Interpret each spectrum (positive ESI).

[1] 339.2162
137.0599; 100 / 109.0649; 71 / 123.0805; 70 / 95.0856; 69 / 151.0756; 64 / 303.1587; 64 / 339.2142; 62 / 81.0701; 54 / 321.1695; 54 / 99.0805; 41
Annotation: Ion C19H31O5+, likely [M+H]+ of C19H30O5; structure open. This scan alone may not settle the call. Retention time: 209 s.
Chance of each structure for C19H30O5 [M+H]+: idebenone, COC1=C(OC)C(=O)C(CCCCCCCCCCO)=C(C)C1=O (0.22) | not listed (0.78)
Annotated peaks: 81.0701 C6H9+ | 95.0856 C7H11+ | 99.0805 C6H11O+ | 109.0649 C7H9O+ | 137.0599 C8H9O2+ | 151.0756 C9H11O2+ | 339.2142 C19H31O5+ precursor

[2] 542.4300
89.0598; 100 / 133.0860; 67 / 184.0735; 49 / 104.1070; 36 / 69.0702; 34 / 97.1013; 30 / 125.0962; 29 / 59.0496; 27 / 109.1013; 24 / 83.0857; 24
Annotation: Small ions: 109.1013 C8H13+, 104.1070 C5H14NO+, 97.1013 C7H13+, 89.0598 C4H9O2+, 83.0857 C6H11+, 69.0702 C5H9+, 59.0496 C3H7O+. Retention time: 211 s.

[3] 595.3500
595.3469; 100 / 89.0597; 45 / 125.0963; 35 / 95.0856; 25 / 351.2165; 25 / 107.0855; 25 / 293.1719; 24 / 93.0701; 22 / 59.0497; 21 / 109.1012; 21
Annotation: Ion formula probably C32H51O10+. This scan alone may not settle the call. Retention time: 210 s.
Annotated peaks: 59.0497 C3H7O+ | 89.0597 C4H9O2+ | 93.0701 C7H9+ | 95.0856 C7H11+ | 107.0855 C8H11+ | 109.1012 C8H13+ | 125.0963 C8H13O+ | 351.2165 C20H31O5+ | 595.3469 C32H51O10+ precursor

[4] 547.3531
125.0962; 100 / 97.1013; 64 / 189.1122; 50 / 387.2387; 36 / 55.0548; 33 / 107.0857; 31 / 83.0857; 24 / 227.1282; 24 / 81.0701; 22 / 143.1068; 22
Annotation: Ion formula probably C28H51O10+. This ion alone may not settle the call. Retention time: 210 s.
Annotated peaks: 55.0548 C4H7+ | 81.0701 C6H9+ | 83.0857 C6H11+ | 97.1013 C7H13+ | 107.0857 C8H11+ | 125.0962 C8H13O+ | 143.1068 C8H15O2+ | 189.1122 C9H17O4+ | 227.1282 C12H19O4+ | 387.2387 C20H35O7+

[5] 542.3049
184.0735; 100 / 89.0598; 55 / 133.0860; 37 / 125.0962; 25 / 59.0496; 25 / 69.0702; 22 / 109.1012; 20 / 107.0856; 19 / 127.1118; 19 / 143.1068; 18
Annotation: Small ions: 109.1012 C8H13+, 107.0856 C8H11+, 89.0598 C4H9O2+, 69.0702 C5H9+, 59.0496 C3H7O+. Retention time: 208 s.

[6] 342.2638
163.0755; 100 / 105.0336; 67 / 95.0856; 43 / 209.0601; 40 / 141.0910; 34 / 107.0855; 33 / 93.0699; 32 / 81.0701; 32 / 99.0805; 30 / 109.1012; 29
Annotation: Composition C19H36NO4+; not identified further. This scan alone may not settle the call. Retention time: 209 s.
Annotated peaks: 81.0701 C6H9+ | 93.0699 C7H9+ | 95.0856 C7H11+ | 99.0805 C6H11O+ | 105.0336 C7H5O+ | 107.0855 C8H11+ | 109.1012 C8H13+ | 141.0910 C8H13O2+ | 163.0755 C10H11O2+

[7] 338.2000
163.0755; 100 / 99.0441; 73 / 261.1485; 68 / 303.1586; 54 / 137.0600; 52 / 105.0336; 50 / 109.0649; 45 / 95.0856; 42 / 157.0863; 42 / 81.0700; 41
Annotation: Small ions: 95.0856 C7H11+, 81.0700 C6H9+. Retention time: 210 s.

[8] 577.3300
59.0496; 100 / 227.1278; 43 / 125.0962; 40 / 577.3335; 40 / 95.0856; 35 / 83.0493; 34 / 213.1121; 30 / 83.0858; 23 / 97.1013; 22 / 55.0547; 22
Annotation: Small ions: 97.1013 C7H13+, 95.0856 C7H11+, 83.0858 C6H11+, 59.0496 C3H7O+, 55.0547 C4H7+. Retention time: 209 s.

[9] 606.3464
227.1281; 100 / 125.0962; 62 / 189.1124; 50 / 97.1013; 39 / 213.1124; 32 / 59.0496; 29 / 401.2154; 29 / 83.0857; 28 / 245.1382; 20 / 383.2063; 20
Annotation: Ion formula probably C29H52NO12+. Retention time: 210 s.
Annotated peaks: 59.0496 C3H7O+ | 83.0857 C6H11+ | 97.1013 C7H13+ | 125.0962 C8H13O+ | 189.1124 C9H17O4+ | 213.1124 C11H17O4+ | 227.1281 C12H19O4+ | 245.1382 C12H21O5+ | 383.2063 C20H31O7+ | 401.2154 C20H33O8+

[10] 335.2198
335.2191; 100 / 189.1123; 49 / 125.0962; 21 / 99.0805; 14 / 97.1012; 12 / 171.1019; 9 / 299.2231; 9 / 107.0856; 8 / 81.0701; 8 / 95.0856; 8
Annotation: Ion formula probably C20H31O4+. This scan alone may not settle the call. Retention time: 208 s.
Annotated peaks: 81.0701 C6H9+ | 95.0856 C7H11+ | 97.1012 C7H13+ | 99.0805 C6H11O+ | 107.0856 C8H11+ | 125.0962 C8H13O+ | 171.1019 C9H15O3+ | 189.1123 C9H17O4+ | 335.2191 C20H31O4+ precursor

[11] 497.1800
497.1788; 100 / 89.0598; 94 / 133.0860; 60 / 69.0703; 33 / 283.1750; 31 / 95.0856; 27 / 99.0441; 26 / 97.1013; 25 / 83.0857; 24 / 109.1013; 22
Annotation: Ion C25H30NaO9+, likely [M+Na]+ of C25H30O9; structure open. This scan alone may not settle the call. Retention time: 210 s.
Annotated peaks: 69.0703 C5H9+ | 83.0857 C6H11+ | 89.0598 C4H9O2+ | 95.0856 C7H11+ | 97.1013 C7H13+ | 99.0441 C5H7O2+ | 109.1013 C8H13+ | 133.0860 C6H13O3+ | 497.1788 C25H30NaO9+ precursor

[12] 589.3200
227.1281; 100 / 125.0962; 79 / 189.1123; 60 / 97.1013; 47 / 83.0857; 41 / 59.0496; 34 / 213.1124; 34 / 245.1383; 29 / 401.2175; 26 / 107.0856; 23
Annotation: Ion formula probably C29H49O12+. Retention time: 209 s.
Annotated peaks: 59.0496 C3H7O+ | 83.0857 C6H11+ | 97.1013 C7H13+ | 107.0856 C8H11+ | 125.0962 C8H13O+ | 189.1123 C9H17O4+ | 213.1124 C11H17O4+ | 227.1281 C12H19O4+ | 245.1383 C12H21O5+ | 401.2175 C20H33O8+

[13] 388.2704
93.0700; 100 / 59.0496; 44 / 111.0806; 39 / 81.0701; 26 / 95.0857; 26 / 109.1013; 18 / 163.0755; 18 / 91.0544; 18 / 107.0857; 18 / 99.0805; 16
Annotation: Ion C20H38NO6+, likely [M+NH4]+ of C20H34O6; structure open. Retention time: 211 s.
Annotated peaks: 59.0496 C3H7O+ | 81.0701 C6H9+ | 91.0544 C7H7+ | 93.0700 C7H9+ | 95.0857 C7H11+ | 99.0805 C6H11O+ | 107.0857 C8H11+ | 109.1013 C8H13+ | 111.0806 C7H11O+ | 163.0755 C10H11O2+

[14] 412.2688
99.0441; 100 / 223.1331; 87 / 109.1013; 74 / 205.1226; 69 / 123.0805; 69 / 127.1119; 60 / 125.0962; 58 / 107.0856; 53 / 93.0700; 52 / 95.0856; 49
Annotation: Formula candidates: C22H38NO6+ (score 0.50, explains 100%). Small ions: 109.1013 C8H13+, 107.0856 C8H11+, 95.0856 C7H11+, 93.0700 C7H9+. Retention time: 210 s.

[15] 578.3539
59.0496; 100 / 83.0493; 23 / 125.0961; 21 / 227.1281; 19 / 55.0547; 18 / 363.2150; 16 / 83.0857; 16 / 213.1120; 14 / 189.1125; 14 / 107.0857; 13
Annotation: Ion formula probably C28H52NO11+. Retention time: 207 s.
Annotated peaks: 55.0547 C4H7+ | 59.0496 C3H7O+ | 83.0493 C5H7O+ | 83.0857 C6H11+ | 107.0857 C8H11+ | 125.0961 C8H13O+ | 189.1125 C9H17O4+ | 213.1120 C11H17O4+ | 227.1281 C12H19O4+

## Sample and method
Species: Homo sapiens
MS platform: Q Exactive
Time: day 3
Method: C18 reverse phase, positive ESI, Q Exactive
Extract: ethanol-water (9:1)
Material: oral cavity swab
Keywords: SEED, untargeted metabolomics, fecal
